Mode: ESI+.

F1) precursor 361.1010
100.111: 34.52
105.033: 36.52 = C7H5O+
110.059: 33.62
115.053: 100.00 = C9H7+
116.026: 21.15
116.056: 24.94
116.070: 25.83
125.033: 34.96
129.100: 28.52
135.116: 17.15
139.086: 84.86
178.078: 21.15
191.085: 48.34 = C15H11+ (C5H7NaO5 lost)
192.091: 73.29
204.088: 27.83
205.100: 17.37 = C16H13+ (C4H5NaO5 lost)
219.080: 66.36 = C16H11O+ (C4H7NaO4 lost)
220.087: 60.60
221.094: 35.64
231.077: 26.51
232.081: 29.61
233.060: 18.48 = C16H9O2+ (C4H9NaO3 lost)
248.082: 29.83
249.090: 24.94 = C17H13O2+ (C3H5NaO3 lost)
259.040: 29.61
259.072: 79.49
260.076: 26.73
265.087: 18.04 = C17H13O3+ (C3H5NaO2 lost)
266.087: 30.08
277.051: 46.09
287.067: 18.26
288.077: 38.96
295.066: 18.71
303.031: 17.82
305.258: 21.83
361.104: 75.49 = precursor
Result: Ion C20H18NaO5+, likely [M+Na]+ of C20H18O5; structure open. This ion alone may not settle the call. It comes off at 9.4 min.

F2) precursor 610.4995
95.085: 7.26 = C7H11+
102.066: 10.88
107.085: 3.16 = C8H11+
109.100: 5.85 = C8H13+
117.090: 3.45 = C6H13O2+
119.085: 4.71 = C9H11+
121.100: 3.57 = C9H13+
123.116: 1.67 = C9H15+
124.080: 9.96
133.086: 13.02
133.099: 4.57 = C10H13+
135.115: 2.91 = C10H15+
137.095: 1.66 = C9H13O+
144.076: 2.30
145.100: 2.12 = C11H13+
146.093: 5.52
147.116: 1.86 = C11H15+
149.132: 2.35 = C11H17+
155.101: 2.57
161.132: 1.72 = C12H17+
166.089: 2.65
168.108: 1.96
175.148: 1.33 = C13H19+
177.113: 6.87
221.139: 1.31
387.324: 2.30
405.337: 3.16 = C26H45O3+
511.452: 1.99 = C35H59O2+ (CH9NO4 lost)
515.442: 1.78 = C34H59O3+ (C2H9NO3 lost)
529.461: 1.50 = C35H61O3+ (CH7NO3 lost)
533.457: 3.20 = C34H61O4+ (C2H7NO2 lost)
534.458: 1.45
539.446: 2.93 = C36H59O3+ (H9NO3 lost)
557.459: 4.05 = C36H61O4+ (2 H2O + NH3 lost)
558.458: 1.84
610.503: 100.00 = precursor
Result: Ion C36H68NO6+, likely [M+NH4]+ of C36H64O6; structure open. It comes off at 8.9 min.

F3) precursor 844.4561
119.084: 4.13 = C9H11+
133.088: 6.75
136.075: 9.91 = C8H10NO+
177.110: 4.13
185.164: 5.76 = C10H21N2O+
199.180: 4.49 = C11H23N2O+
213.160: 15.86
226.253: 43.38 = C15H32N+
227.175: 14.32 = C12H23N2O2+
227.256: 9.05
242.247: 3.82
244.263: 60.21 = C15H34NO+
245.266: 9.12
249.160: 10.00
277.155: 33.18
278.158: 4.18
281.222: 7.95
326.244: 16.71
327.247: 3.86
345.219: 3.37
355.331: 7.18
376.222: 12.19
390.239: 31.42
391.242: 6.69
439.329: 8.44
444.286: 5.84
461.311: 9.24
489.308: 23.57
490.307: 8.42
503.322: 14.53
557.373: 4.73
574.396: 15.15
575.396: 4.33
602.390: 100.00
603.392: 32.86
604.398: 7.64
Result: Ion formula probably C45H62N7O9+. A better scan would help confirm this. It comes off at 9.1 min.

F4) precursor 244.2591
97.100: 23.91 = C7H13+ (C8H21NO lost)
98.060: 17.87
99.064: 7.73
100.109: 7.49
101.042: 9.42
107.084: 10.63
110.106: 7.49
111.115: 10.39 = C8H15+ (C7H19NO lost)
118.990: 12.56
120.079: 50.73
121.080: 8.70
133.059: 7.24
134.064: 11.83
134.957: 7.73
135.079: 8.22
144.082: 8.45
147.121: 7.01
149.011: 7.49
149.921: 8.70
153.061: 7.01
153.893: 12.56
154.073: 19.57
162.974: 9.18
163.146: 8.22
184.206: 94.92 = C12H26N+ (C3H8O lost)
185.210: 14.25
185.954: 7.49
186.078: 7.24
186.210: 7.73
191.085: 8.45
192.097: 11.35
220.180: 7.49
226.252: 100.00 = C15H32N+ (H2O lost)
227.255: 24.63
231.104: 7.73
231.152: 7.24
Result: Ion formula probably C15H34NO+. A better scan would help confirm this. It comes off at 9.2 min.

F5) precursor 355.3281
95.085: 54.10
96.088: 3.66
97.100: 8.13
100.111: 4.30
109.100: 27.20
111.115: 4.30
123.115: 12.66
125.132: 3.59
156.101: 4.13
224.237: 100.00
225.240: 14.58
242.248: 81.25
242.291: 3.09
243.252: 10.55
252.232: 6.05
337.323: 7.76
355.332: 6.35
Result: Small ions: 97.100 C7H13+. Tentative formulas, best first: C21H43N2O2+ (84% of fragment height). It comes off at 9.3 min.

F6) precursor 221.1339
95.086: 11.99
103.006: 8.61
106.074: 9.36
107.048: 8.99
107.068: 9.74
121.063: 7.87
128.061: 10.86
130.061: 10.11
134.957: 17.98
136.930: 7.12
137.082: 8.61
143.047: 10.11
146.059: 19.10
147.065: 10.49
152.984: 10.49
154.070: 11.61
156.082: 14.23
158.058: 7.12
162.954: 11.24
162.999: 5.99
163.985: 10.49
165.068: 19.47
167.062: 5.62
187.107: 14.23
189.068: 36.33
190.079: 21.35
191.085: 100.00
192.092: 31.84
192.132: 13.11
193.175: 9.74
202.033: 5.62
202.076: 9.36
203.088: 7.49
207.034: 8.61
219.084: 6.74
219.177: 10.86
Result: Small ions: 107.068 C4H11O3+, 95.086 C7H11+. It comes off at 8.8 min.

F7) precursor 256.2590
95.084: 100.00 = C7H11+ (C9H23NO lost)
96.088: 7.28
97.100: 16.80 = C7H13+ (C9H21NO lost)
98.095: 8.85 = C6H12N+ (C10H22O lost)
109.100: 33.28 = C8H13+ (C8H21NO lost)
123.116: 7.87 = C9H15+ (C7H19NO lost)
137.132: 4.51 = C10H17+ (C6H17NO lost)
238.252: 31.40 = C16H32N+ (H2O lost)
239.257: 3.98
Result: Ion formula probably C16H34NO+. This ion alone may not settle the call. It comes off at 9.0 min.

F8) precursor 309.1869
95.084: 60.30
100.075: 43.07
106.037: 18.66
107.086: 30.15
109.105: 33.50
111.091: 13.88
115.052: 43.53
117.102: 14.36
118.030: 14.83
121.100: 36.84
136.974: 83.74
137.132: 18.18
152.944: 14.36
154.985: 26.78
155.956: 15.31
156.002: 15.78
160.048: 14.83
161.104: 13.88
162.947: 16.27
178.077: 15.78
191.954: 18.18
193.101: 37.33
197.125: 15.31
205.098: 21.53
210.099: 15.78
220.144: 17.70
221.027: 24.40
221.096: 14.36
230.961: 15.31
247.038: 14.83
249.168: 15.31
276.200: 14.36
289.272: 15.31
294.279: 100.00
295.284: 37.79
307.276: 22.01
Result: Neutral losses: C2H4O2 to 249.168. Small ions: 137.132 C10H17+, 117.102 C5H13N2O+, 107.086 C8H11+. It comes off at 9.3 min.

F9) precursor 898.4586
99.080: 8.06 = C6H11O+
102.067: 30.91 = C3H8N3O+
103.072: 8.64
113.061: 12.09
115.074: 7.87 = C6H11O2+
117.090: 30.71 = C6H13O2+
124.079: 42.24
125.085: 13.44
129.102: 12.09 = C6H13N2O+
131.070: 19.96 = C6H11O3+
133.085: 100.00
134.089: 9.21
144.076: 11.71
146.091: 17.85 = C5H12N3O2+
166.090: 26.88
168.106: 10.56
177.113: 70.07
188.104: 10.56
199.127: 12.67
221.130: 12.09
238.254: 11.13 = C16H32N+
243.152: 9.59 = C7H20N6NaO2+
256.261: 31.47 = C16H34NO+
257.288: 7.87
314.213: 12.67
401.194: 8.25
448.226: 10.94
498.301: 9.02
545.314: 9.21
652.356: 8.06
657.344: 8.25
666.374: 9.98
762.406: 8.25
783.395: 13.44
896.485: 9.02
898.460: 29.17 = precursor
Result: Ion C46H65N7NaO10+, likely [M+Na]+ of C46H65N7O10; structure open. Class: Peptidomimetics. This ion alone may not settle the call. It comes off at 9.0 min.

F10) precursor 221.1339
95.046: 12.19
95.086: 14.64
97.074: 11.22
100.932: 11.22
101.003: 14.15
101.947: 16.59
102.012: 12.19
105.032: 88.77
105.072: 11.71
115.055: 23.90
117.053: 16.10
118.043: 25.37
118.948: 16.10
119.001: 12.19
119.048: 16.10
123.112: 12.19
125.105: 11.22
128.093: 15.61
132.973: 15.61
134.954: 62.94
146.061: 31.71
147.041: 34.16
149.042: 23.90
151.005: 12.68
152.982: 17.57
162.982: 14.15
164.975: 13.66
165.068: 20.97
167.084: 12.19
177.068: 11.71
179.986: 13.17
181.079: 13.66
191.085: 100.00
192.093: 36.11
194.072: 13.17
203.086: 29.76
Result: Small ions: 95.086 C7H11+. It comes off at 9.3 min.

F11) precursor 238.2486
95.084: 100.00 = C7H11+ (C9H21N lost)
97.028: 4.96
97.100: 5.37 = C7H13+ (C9H19N lost)
98.097: 6.61 = C6H12N+ (C10H20 lost)
98.974: 4.75
102.929: 6.20
107.087: 4.75 = C8H11+ (C8H21N lost)
109.101: 13.22 = C8H13+ (C8H19N lost)
111.114: 6.61 = C8H15+ (C8H17N lost)
116.061: 5.17
118.917: 5.17
119.084: 4.75
123.004: 6.61
123.116: 9.92 = C9H15+ (C7H17N lost)
125.027: 4.96
125.093: 5.79
126.131: 4.75
134.980: 10.33
137.077: 5.17
138.100: 4.75
139.024: 8.89
141.069: 6.20
142.039: 7.03
149.029: 4.75
149.132: 6.20
153.073: 5.17
163.125: 6.40
165.164: 8.68 = C12H21+ (C4H11N lost)
191.085: 12.81
192.099: 6.82
198.223: 5.99 = C13H28N+ (C3H4 lost)
202.078: 5.99
205.094: 5.37
206.101: 5.58
220.091: 5.99
238.252: 64.06 = precursor
Result: Ion formula probably C16H32N+. A better scan would help confirm this. It comes off at 9.0 min.

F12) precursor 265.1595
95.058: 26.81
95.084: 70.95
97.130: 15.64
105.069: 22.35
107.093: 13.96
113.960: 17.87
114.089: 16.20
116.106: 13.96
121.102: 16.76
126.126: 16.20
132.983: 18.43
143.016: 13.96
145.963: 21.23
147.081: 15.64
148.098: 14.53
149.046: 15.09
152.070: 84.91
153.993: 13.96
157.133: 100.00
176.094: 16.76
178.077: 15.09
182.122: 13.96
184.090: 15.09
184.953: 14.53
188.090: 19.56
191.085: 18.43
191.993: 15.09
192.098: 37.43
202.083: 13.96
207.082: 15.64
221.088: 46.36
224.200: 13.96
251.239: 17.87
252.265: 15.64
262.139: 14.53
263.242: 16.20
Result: Small ions: 126.126 C8H16N+, 121.102 C9H13+. It comes off at 9.3 min.

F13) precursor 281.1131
105.032: 4.74 = C7H5O+ (C11H12O2 lost)
115.053: 6.76 = C9H7+ (C9H10O3 lost)
142.041: 4.37
155.060: 3.81
190.077: 7.29
191.085: 63.87 = C15H11+ (C3H6O3 lost)
192.093: 100.00
193.097: 14.69
202.077: 21.95
203.085: 29.86 = C16H11+ (C2H6O3 lost)
204.092: 14.17
205.100: 13.16 = C16H13+ (C2H4O3 lost)
219.080: 9.41 = C16H11O+ (C2H6O2 lost)
220.088: 91.80
221.092: 15.48
235.112: 7.17 = C17H15O+ (CH2O2 lost)
Result: Likely xenofuranone, COC1=C(c2ccccc2)C(Cc2ccccc2)OC1=O (C18H16O3, [M+H]+). A better scan would help confirm this. It comes off at 9.5 min.
Possible structures for C18H16O3 [M+H]+ (probability): xenofuranone, COC1=C(c2ccccc2)C(Cc2ccccc2)OC1=O (0.73); 2-methoxy-5,5-diphenylpenta-2,4-dienoic acid, COC(=CC=C(c1ccccc1)c1ccccc1)C(=O)O (0.03); not listed (0.24)

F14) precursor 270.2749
95.084: 59.62 = C7H11+ (C10H25NO lost)
96.087: 6.54
97.100: 14.32 = C7H13+ (C10H23NO lost)
109.100: 20.72 = C8H13+ (C9H23NO lost)
111.117: 3.12
123.116: 6.12 = C9H15+ (C8H21NO lost)
167.061: 3.33
252.268: 100.00 = C17H34N+ (H2O lost)
253.271: 19.27
Result: Ion formula probably C17H36NO+. A better scan would help confirm this. It comes off at 9.4 min.

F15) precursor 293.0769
95.085: 4.04
103.053: 7.84 = C8H7+ (C10H6O4 lost)
105.032: 22.71 = C7H5O+ (C11H8O3 lost)
106.037: 3.15
115.053: 69.09 = C9H7+ (C9H6O4 lost)
116.057: 3.50
131.048: 13.15 = C9H7O+ (C9H6O3 lost)
143.048: 4.46 = C10H7O+ (C8H6O3 lost)
159.043: 8.66 = C10H7O2+ (C8H6O2 lost)
165.070: 9.78 = C13H9+ (C5H4O4 lost)
178.078: 9.88
189.070: 6.91 = C15H9+ (C3H4O4 lost)
190.077: 9.30
191.085: 100.00 = C15H11+ (C3H2O4 lost)
192.090: 17.14
193.099: 3.38
202.077: 24.39
203.085: 27.64 = C16H11+ (C2H2O4 lost)
204.091: 6.40
219.081: 28.44 = C16H11O+ (C2H2O3 lost)
220.085: 6.21
231.082: 3.28
Result: Ion C18H13O4+, likely [M+H]+ of C18H12O4; structure open. A better scan would help confirm this. It comes off at 9.5 min.
Possible structures for C18H12O4 [M+H]+ (probability): O=C1OC(=O)C2C1C1OC2(c2ccccc2)c2ccccc21 (0.13); Ralfuranone I, O=C(O)C1=C(c2ccccc2)C(=Cc2ccccc2)C(=O)O1 (0.11); 3,6-diphenylcyclohexane-1,2,4,5-tetrone, O=C1C(=O)C(c2ccccc2)C(=O)C(=O)C1c1ccccc1 (0.03); not listed (0.73)

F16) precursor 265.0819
103.053: 8.98 = C8H7+ (C9H6O3 lost)
105.033: 9.59 = C7H5O+ (C10H8O2 lost)
107.085: 3.39
115.053: 58.69 = C9H7+ (C8H6O3 lost)
116.056: 9.59
131.049: 10.90 = C9H7O+ (C8H6O2 lost)
134.978: 3.45
143.049: 6.17 = C10H7O+ (C7H6O2 lost)
152.068: 4.79
159.044: 5.78 = C10H7O2+ (C7H6O lost)
165.070: 11.57 = C13H9+ (C4H4O3 lost)
178.078: 9.52
189.069: 9.91 = C15H9+ (C2H4O3 lost)
190.077: 13.55
191.086: 100.00 = C15H11+ (C2H2O3 lost)
192.090: 18.86
202.078: 12.02
203.084: 11.09 = C16H11+ (CH2O3 lost)
219.079: 17.99 = C16H11O+ (CH2O2 lost)
Result: Ion C17H13O3+, likely [M+H]+ of C17H12O3; structure open. It comes off at 9.5 min.
Possible structures (probability): Ralfuranone J, O=C1OC(O)C(c2ccccc2)=C1C(O)c1ccccc1 as [M+H-H2O]+ (0.05); O=C1OC(=O)C(c2ccccc2)=C1Cc1ccccc1 as [M+H]+ (0.04); 4,5-diphenylfuran-3-carboxylic acid, O=C(O)c1coc(-c2ccccc2)c1-c1ccccc1 as [M+H]+ (0.03); not listed (0.88)

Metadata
Source: Photorhabdus or Xenorhabdus
Acquired on: impact
Preparation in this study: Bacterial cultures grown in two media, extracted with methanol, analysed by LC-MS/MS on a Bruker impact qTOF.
Material: bacterial culture extract
Method: Bruker impact qTOF LC-MS/MS
Extract: methanol
Title: PhotoXeno Thai screen
Repository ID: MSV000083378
